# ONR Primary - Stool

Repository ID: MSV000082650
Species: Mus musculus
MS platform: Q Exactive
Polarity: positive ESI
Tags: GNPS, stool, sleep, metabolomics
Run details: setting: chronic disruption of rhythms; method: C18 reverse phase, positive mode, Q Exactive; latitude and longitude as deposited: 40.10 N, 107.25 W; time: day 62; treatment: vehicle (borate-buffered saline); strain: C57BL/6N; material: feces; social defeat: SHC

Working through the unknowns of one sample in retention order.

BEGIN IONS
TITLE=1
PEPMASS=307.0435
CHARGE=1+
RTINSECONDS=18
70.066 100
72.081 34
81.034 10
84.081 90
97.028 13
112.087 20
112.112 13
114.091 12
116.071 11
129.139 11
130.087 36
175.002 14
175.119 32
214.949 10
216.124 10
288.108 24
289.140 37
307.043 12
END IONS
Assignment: Mass differences fit C5H8O4 to 175.002. Fragments with one fitting formula: 130.087 C6H12NO2+, 116.071 C5H10NO2+, 112.087 C5H10N3+, 97.028 C5H5O2+, 84.081 C5H10N+, 81.034 C5H5O+, 72.081 C4H10N+, 70.066 C4H8N+. Commonly read as 84.081 (lysine or pipecolate immonium), 70.066 (proline immonium), though other structures fit.

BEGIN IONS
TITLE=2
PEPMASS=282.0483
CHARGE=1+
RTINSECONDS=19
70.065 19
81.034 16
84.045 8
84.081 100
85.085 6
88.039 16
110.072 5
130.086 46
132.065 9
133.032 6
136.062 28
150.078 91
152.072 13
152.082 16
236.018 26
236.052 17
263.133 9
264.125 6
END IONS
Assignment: Fragments with one fitting formula: 150.078 C6H8N5+, 136.062 C5H6N5+, 132.065 C5H10NO3+, 130.086 C6H12NO2+, 110.072 C5H8N3+, 88.039 C3H6NO2+, 84.045 C4H6NO+, 81.034 C5H5O+, 70.065 C4H8N+. Commonly read as 136.062 (protonated adenine), 70.065 (proline immonium), though other structures fit.

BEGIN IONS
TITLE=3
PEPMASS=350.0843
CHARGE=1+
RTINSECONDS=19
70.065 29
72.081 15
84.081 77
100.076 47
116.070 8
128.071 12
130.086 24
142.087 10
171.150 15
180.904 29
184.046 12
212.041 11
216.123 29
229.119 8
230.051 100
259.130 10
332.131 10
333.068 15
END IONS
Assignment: Formula candidates: C11H21KNO9+ 0.13. Fragments with one fitting formula: 142.087 C7H12NO2+, 130.086 C6H12NO2+, 128.071 C6H10NO2+, 116.070 C5H10NO2+, 100.076 C5H10NO+, 84.081 C5H10N+, 72.081 C4H10N+, 70.065 C4H8N+. Commonly read as 84.081 (lysine or pipecolate immonium), 70.065 (proline immonium), though other structures fit.

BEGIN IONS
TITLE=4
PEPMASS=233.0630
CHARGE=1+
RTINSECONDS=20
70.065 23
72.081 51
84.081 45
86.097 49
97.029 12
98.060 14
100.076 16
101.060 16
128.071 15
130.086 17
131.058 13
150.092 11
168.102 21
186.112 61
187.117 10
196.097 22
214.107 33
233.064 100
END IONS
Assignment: Fragments with one fitting formula: 128.071 C6H10NO2+, 101.060 C5H9O2+, 98.060 C5H8NO+, 97.029 C5H5O2+, 70.065 C4H8N+. Commonly read as 70.065 (proline immonium), though other structures fit.

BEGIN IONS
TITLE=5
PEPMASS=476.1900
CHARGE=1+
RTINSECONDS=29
58.066 8 C3H8N+
70.065 6 C4H8N+
72.081 13 C4H10N+
84.044 33 C4H6NO+
84.081 13 C5H10N+
86.097 7 C5H12N+
98.060 6 C5H8NO+
102.055 15 C4H8NO2+
116.071 15 C5H10NO2+
126.055 62 C6H8NO2+
129.102 6 C6H13N2O+
130.050 18 C5H8NO3+
138.055 100 C7H8NO2+
144.065 23 C6H10NO3+
148.061 95 C5H10NO4+
168.066 18 C8H10NO3+
186.077 12 C8H12NO4+
301.139 18 C13H21N2O6+
END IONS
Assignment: [M+H]+ of C19H29N3O11; a weak lead is (anNAM)-Ae, CC(=O)NC1C2OCC(O2)C(O)C1OC(C)C(=O)NC(C)C(=O)NC(CCC(=O)O)C(=O)O or something close to it. Class: Carboxylic acids and derivatives. Estimated probability 0.56.
Candidates, with the chance of each: (anNAM)-Ae, CC(=O)NC1C2OCC(O2)C(O)C1OC(C)C(=O)NC(C)C(=O)NC(CCC(=O)O)C(=O)O as [M+H]+ (0.56); CC(=O)NC1C(O)OC(CO)C(O)C1OC(C)C(=O)NC(C)C(=O)NC(CCC(=O)O)C(=O)O as [M+H-H2O]+ (0.16); other (0.28)

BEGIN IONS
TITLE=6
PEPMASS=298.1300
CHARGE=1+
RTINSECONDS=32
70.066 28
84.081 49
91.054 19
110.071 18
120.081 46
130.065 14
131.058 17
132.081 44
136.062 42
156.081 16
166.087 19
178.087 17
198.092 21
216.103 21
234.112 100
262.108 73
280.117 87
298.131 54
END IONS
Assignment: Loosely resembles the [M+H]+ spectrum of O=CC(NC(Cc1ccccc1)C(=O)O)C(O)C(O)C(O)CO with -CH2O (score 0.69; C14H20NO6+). Mass differences fit C5H8O4 to 166.087. Fragments with one fitting formula: 166.087 C9H12NO2+, 156.081 C11H10N+, 136.062 C5H6N5+, 132.081 C9H10N+, 130.065 C9H8N+, 120.081 C8H10N+, 110.071 C5H8N3+, 91.054 C7H7+, 84.081 C5H10N+, 70.066 C4H8N+. Commonly read as 136.062 (protonated adenine), 120.081 (phenylalanine immonium), 110.071 (histidine immonium), though other structures fit.

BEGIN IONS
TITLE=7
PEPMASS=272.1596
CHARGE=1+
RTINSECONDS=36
54.029 5
59.048 6
70.065 59 C4H8N+
72.081 29 C4H10N+
74.072 9
84.081 36 C5H10N+
86.096 58 C5H12N+
96.123 6
114.066 16 C4H8N3O+
116.070 10 C5H10NO2+
153.066 34 C7H9N2O2+
171.076 49 C7H11N2O3+
175.120 51
215.139 14 C10H19N2O3+
232.783 8
272.160 100 precursor
END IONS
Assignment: Ion formula probably C12H22N3O4+. A better scan would help confirm this. Estimated probability 0.68.

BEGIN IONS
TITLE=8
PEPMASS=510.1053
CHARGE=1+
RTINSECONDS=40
84.081 5 C5H10N+
97.028 54 C5H5O2+
136.062 100 C5H6N5+
145.032 13 C6H9O2S+
298.096 6
END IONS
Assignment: Likely formula C16H24N5O10PS ([M+H]+, ion C16H25N5O10PS+). Estimated probability 0.83.
Candidates for C16H24N5O10PS [M+H]+, with the chance of each: CSCC1OC(n2cnc3c(=N)n(C4OC(COP(=O)(O)O)C(O)C4O)cnc32)C(O)C1O (in silico) (0.11); other (0.89)

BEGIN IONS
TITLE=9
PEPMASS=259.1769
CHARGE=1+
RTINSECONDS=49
54.010 4
70.065 8 C4H8N+
84.081 100 C5H10N+
86.097 9 C5H12N+
116.071 9 C5H10NO2+
130.086 64 C6H12NO2+
158.093 7 C6H12N3O2+
175.119 7 C6H15N4O2+
178.146 28
196.171 7
200.128 10 C10H18NO3+
207.764 6
242.150 10 C11H20N3O3+
248.947 5
259.176 44 precursor
END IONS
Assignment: Likely formula C11H22N4O3 ([M+H]+, ion C11H23N4O3+). Class: Carboxylic acids and derivatives. Estimated probability 0.89.
Candidates for C11H22N4O3 [M+H]+, with the chance of each: Arg-C5:0, CCCCC(=O)NC(CCCNC(=N)N)C(=O)O (in silico) (0.07); CC(C)CC(=O)NC(CCCNC(=N)N)C(=O)O (in silico) (0.03); other (0.90)

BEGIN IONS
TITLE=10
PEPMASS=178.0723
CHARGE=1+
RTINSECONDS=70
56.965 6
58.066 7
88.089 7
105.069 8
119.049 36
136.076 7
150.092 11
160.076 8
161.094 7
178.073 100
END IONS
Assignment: Fragments with one fitting formula: 105.069 C8H9+, 58.066 C3H8N+.

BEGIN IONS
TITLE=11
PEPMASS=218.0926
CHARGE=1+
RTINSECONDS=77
70.065 7 C4H8N+
86.097 5
107.049 6 C7H7O+
126.055 25 C6H8NO2+
127.077 5
138.055 7 C7H8NO2+
144.065 24
148.076 13 C9H10NO+
218.093 100 precursor
END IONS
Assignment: Ion formula probably C11H12N3O2+. Estimated probability 0.51.

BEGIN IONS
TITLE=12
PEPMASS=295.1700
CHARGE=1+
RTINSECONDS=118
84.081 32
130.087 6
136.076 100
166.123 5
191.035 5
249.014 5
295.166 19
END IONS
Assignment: Fragments with one fitting formula: 130.087 C6H12NO2+, 84.081 C5H10N+. Commonly read as 84.081 (lysine or pipecolate immonium), though other structures fit.

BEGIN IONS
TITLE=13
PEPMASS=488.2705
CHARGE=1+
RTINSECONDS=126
72.081 100 C4H10N+
84.045 6 C4H6NO+
84.081 10 C5H10N+
86.097 27 C5H12N+
117.102 29 C5H13N2O+
129.102 11 C6H13N2O+
132.102 6 C6H14NO2+
166.945 5
197.130 8
211.108 11 C10H15N2O3+
228.134 30 C10H18N3O3+
275.271 6 C15H35N2O2+
357.180 7
END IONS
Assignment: Likely formula C21H37N5O8 ([M+H]+, ion C21H38N5O8+). Estimated probability 0.90.
Candidates for C21H37N5O8 [M+H]+, with the chance of each: CC(C)CC(NC(=O)C(CCC(=O)O)NC(=O)C(CCC(N)=O)NC(=O)C(N)C(C)C)C(=O)O (in silico) (0.09); CCC(C)C(NC(=O)C(CCC(=O)O)NC(=O)C(CCC(N)=O)NC(=O)C(N)C(C)C)C(=O)O (in silico) (0.04); other (0.87)

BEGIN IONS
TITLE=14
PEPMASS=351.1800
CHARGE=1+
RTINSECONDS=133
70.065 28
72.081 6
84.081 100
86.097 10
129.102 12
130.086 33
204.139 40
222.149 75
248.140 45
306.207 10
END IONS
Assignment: Fragments with one fitting formula: 130.086 C6H12NO2+, 129.102 C6H13N2O+, 86.097 C5H12N+, 84.081 C5H10N+, 72.081 C4H10N+, 70.065 C4H8N+. Commonly read as 84.081 (lysine or pipecolate immonium), 70.065 (proline immonium), though other structures fit.

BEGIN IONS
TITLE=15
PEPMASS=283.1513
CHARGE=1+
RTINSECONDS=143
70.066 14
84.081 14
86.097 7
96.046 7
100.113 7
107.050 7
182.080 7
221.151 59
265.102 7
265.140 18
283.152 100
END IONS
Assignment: Fragments with one fitting formula: 86.097 C5H12N+, 84.081 C5H10N+, 70.066 C4H8N+. Commonly read as 84.081 (lysine or pipecolate immonium), 70.066 (proline immonium), though other structures fit.
